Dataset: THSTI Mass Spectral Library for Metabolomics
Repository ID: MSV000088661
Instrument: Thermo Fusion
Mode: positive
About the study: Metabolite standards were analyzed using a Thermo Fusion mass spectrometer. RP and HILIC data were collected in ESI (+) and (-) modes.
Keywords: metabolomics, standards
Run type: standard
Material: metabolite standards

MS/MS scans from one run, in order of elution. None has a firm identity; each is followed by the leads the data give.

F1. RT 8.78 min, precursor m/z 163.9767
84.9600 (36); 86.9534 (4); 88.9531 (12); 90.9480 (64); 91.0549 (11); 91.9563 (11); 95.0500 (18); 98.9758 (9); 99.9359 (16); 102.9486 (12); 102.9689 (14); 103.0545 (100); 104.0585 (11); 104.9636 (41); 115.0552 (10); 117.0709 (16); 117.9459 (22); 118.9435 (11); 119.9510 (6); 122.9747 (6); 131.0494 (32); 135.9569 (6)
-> Likely inorganic or metal-containing ion.

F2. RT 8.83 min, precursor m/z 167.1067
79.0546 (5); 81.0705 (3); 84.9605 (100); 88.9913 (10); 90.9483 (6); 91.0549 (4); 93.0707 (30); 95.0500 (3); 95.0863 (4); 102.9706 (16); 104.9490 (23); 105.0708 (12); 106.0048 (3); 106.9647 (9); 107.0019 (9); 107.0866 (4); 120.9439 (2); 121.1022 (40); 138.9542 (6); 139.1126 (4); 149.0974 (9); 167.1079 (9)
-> Best ion formula, uncertain: C10H15O2+. A better scan would help confirm this. Some main peaks are unassigned, so the spectrum may be mixed.

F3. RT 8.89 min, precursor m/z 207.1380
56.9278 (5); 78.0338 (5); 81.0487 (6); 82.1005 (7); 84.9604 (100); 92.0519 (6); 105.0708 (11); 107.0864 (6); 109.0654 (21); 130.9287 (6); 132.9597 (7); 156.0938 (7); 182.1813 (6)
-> C13H19O2+; most likely C13H18O2 as [M+H]+. No structure assigned. Some main peaks are unassigned, so the spectrum may be mixed.

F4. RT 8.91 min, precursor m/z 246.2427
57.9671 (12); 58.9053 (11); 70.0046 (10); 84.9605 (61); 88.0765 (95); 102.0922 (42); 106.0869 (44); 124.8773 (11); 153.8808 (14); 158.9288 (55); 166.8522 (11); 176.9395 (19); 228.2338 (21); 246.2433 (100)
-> Ion formula C14H32NO2+; adduct and structure open.

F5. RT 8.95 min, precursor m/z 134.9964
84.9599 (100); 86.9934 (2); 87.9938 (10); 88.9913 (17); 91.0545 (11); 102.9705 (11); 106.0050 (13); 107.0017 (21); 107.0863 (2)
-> Reads as calcium adduct ion (CaC2H7O4+).

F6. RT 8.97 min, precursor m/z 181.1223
79.0545 (7) <C6H7+>; 81.0701 (13) <C6H9+>; 84.9599 (63); 91.0545 (16) <C7H7+ (loss of C4H10O2)>; 93.0701 (32) <C7H9+ (loss of C4H8O2)>; 95.0857 (14) <C7H11+ (loss of C4H6O2)>; 102.9705 (38); 105.0701 (12) <C8H9+ (loss of C3H8O2)>; 107.0857 (100) <C8H11+ (loss of C3H6O2)>; 116.9862 (6); 119.0857 (13) <C9H11+ (loss of C2H6O2)>; 120.9810 (28); 121.0650 (15) <C8H9O+ (loss of C3H8O)>; 121.1014 (46) <C9H13+ (loss of C2H4O2)>; 123.0806 (7) <C8H11O+ (loss of C3H6O)>; 125.0599 (6) <C7H9O2+ (loss of C4H8)>; 134.9966 (9); 135.1170 (77) <C10H15+ (loss of CH2O2)>; 139.0755 (13) <C8H11O2+ (loss of C3H6)>; 145.1013 (28) <C11H13+ (loss of 2 H2O)>; 163.1119 (34) <C11H15O+ (loss of H2O)>; 181.1225 (24) <C11H17O2+ (precursor)>
-> [M+H]+ of C11H16O2; best candidate, uncertain: Dihydroactinidiolide, CC1(C)CCCC2(C)OC(=O)C=C12.
Candidates for C11H16O2 [M+H]+, with the chance of each: Dihydroactinidiolide, CC1(C)CCCC2(C)OC(=O)C=C12, p=0.57 | 6,6,8-trimethyl-2-oxabicyclo[3.3.1]non-7-en-3-one, CC1=CC(C)(C)C2CC(=O)OC1C2, p=0.05 | CC1=C(C)C2(C)CC(=O)OC2(C)C1, p=0.03 | 2-(3,3-dimethyl-2-bicyclo[2.2.1]heptanylidene)acetic acid, CC1(C)C(=CC(=O)O)C2CCC1C2, p=0.03 | something else, p=0.32

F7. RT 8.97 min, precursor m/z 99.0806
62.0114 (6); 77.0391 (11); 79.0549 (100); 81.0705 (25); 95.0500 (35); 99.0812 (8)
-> C6H11O+; most likely C6H10O as [M+H]+. No structure assigned.

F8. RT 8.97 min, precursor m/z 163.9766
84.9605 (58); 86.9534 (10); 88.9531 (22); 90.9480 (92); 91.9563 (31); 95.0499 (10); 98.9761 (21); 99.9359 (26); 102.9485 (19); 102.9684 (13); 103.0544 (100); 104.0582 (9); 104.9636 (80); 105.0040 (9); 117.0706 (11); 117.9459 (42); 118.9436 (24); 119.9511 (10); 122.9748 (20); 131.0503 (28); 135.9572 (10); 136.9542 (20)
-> Likely inorganic or metal-containing ion.

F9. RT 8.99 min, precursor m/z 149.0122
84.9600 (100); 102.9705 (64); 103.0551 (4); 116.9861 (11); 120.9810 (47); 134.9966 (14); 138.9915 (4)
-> Likely inorganic or metal-containing ion.

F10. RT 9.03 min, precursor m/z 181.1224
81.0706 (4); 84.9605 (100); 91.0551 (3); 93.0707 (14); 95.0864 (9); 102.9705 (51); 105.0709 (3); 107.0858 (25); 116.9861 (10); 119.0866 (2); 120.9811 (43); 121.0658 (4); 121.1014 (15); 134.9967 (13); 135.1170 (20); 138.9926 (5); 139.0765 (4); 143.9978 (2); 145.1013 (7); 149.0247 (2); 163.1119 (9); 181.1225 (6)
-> [M+H]+ of C11H16O2; best candidate, uncertain: Dihydroactinidiolide, CC1(C)CCCC2(C)OC(=O)C=C12. Some main peaks are unassigned, so the spectrum may be mixed.

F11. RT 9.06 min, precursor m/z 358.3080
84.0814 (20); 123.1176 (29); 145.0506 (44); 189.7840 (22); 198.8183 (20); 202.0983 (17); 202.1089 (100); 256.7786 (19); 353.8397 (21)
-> Ion formula C22H41NNaO+; adduct and structure open. This ion alone may not settle the call.

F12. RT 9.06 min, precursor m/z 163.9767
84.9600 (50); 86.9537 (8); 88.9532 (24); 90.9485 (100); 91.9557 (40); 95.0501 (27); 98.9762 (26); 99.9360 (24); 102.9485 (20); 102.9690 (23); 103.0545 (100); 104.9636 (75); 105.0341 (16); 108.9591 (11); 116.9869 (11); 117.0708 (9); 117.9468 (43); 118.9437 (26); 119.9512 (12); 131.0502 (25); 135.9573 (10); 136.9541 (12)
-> Likely inorganic or metal-containing ion.

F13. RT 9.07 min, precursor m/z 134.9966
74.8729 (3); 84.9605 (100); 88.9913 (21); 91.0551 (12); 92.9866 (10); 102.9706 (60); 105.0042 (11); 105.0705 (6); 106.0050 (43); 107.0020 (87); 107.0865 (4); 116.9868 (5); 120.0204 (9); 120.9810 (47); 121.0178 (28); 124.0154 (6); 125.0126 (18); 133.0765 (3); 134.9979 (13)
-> Reads as calcium adduct ion (CaC2H7O4+).

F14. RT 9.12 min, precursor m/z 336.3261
81.0702 (55) <C6H9+>; 83.0861 (26) <C6H11+>; 84.0813 (10) <C5H10N+>; 85.8632 (9); 93.0707 (14) <C7H9+>; 95.0858 (100) <C7H11+>; 97.1022 (42) <C7H13+>; 102.0922 (10) <C5H12NO+>; 107.0863 (9) <C8H11+>; 109.1014 (62) <C8H13+>; 111.8397 (8); 114.0921 (9) <C6H12NO+>; 119.0866 (13) <C9H11+>; 120.8575 (7); 121.1022 (32) <C9H13+>; 123.1178 (43) <C9H15+>; 133.1022 (10) <C10H13+>; 135.1178 (13) <C10H15+>; 145.0505 (12); 196.0357 (7); 202.1082 (12); 205.0848 (12)
-> Tentatively the lipid FA 22:2 amide (C22H41NO, [M+H]+).

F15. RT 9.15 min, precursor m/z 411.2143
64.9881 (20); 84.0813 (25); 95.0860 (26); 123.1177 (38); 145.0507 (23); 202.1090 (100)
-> By mass alone: 145.0507 C7H5N4+, 95.0860 C7H11+, 84.0813 C5H10N+. Often a marker: 84.0813 (lysine or pipecolate immonium); isomers are possible.

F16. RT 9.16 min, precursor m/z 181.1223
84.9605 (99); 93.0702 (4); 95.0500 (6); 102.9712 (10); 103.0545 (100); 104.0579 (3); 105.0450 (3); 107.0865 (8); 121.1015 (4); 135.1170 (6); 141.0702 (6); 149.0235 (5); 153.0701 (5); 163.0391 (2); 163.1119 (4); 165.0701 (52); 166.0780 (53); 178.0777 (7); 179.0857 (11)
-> C11H17O2+; most likely C11H16O2 as [M+H]+. No structure assigned. Some main peaks are unassigned, so the spectrum may be mixed.

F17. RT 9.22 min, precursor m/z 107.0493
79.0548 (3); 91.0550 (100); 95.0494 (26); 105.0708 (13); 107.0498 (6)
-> Ion formula C7H7O+; adduct and structure open.

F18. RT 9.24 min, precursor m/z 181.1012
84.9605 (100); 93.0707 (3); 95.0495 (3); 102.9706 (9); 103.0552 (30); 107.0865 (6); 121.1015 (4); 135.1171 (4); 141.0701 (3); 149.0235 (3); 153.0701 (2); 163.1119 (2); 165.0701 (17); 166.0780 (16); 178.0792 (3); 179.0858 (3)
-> Best ion formula, uncertain: C14H13+. Some main peaks are unassigned, so the spectrum may be mixed.

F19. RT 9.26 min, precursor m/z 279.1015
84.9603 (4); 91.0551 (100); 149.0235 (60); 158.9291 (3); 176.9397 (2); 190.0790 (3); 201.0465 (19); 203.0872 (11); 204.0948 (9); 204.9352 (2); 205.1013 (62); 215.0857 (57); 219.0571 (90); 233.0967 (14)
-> Losses from the precursor: CH2O2 to 233.0967, CH2O2 + H2O to 215.0857, C2H2O3 to 205.1013.

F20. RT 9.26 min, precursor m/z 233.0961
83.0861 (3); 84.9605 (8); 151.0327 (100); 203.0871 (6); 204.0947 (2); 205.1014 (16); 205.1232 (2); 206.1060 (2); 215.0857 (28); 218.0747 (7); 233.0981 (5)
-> Ion formula C17H13O+; adduct and structure open. A better scan would help confirm this. Some main peaks are unassigned, so the spectrum may be mixed.

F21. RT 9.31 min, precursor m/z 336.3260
81.0707 (47) <C6H9+>; 83.0863 (27) <C6H11+>; 84.0815 (10) <C5H10N+>; 93.0706 (20) <C7H9+>; 95.0859 (100) <C7H11+>; 97.0656 (9) <C6H9O+>; 97.1016 (35) <C7H13+>; 100.0763 (8) <C5H10NO+>; 107.0865 (11) <C8H11+>; 109.1016 (49) <C8H13+>; 111.1176 (7) <C8H15+>; 114.0922 (8) <C6H12NO+>; 119.0863 (9) <C9H11+>; 121.1021 (28) <C9H13+>; 123.1178 (32) <C9H15+>; 133.1021 (21) <C10H13+>; 135.1182 (19); 137.1335 (8) <C10H17+>; 161.1336 (7) <C12H17+>; 175.1494 (8) <C13H19+>; 202.1095 (8); 319.3022 (8)
-> Tentatively the lipid FA 22:2 amide (C22H41NO, [M+H]+).

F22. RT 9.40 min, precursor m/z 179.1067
91.0549 (3); 95.0499 (13) <C6H7O+ (loss of C5H8O)>; 103.0550 (5) <C8H7+ (loss of C3H8O2)>; 104.9640 (4); 105.0701 (100) <C8H9+ (loss of C3H6O2)>; 107.0500 (3); 109.0657 (27) <C7H9O+ (loss of C4H6O)>; 118.8385 (2); 118.9684 (17); 119.9757 (4); 126.8445 (2); 132.9593 (4); 133.0650 (45) <C9H9O+ (loss of C2H6O)>; 133.1021 (3); 151.0756 (90) <C9H11O2+ (loss of C2H4)>; 166.1419 (3); 179.1067 (29) <C11H15O2+ (precursor)>
-> C11H15O2+; most likely C11H14O2 as [M+H]+. No structure assigned.
Candidates for C11H14O2 [M+H]+, with the chance of each: Ethyl 3-phenylpropionate, CCOC(=O)CCc1ccccc1, p=0.14 | something else, p=0.86
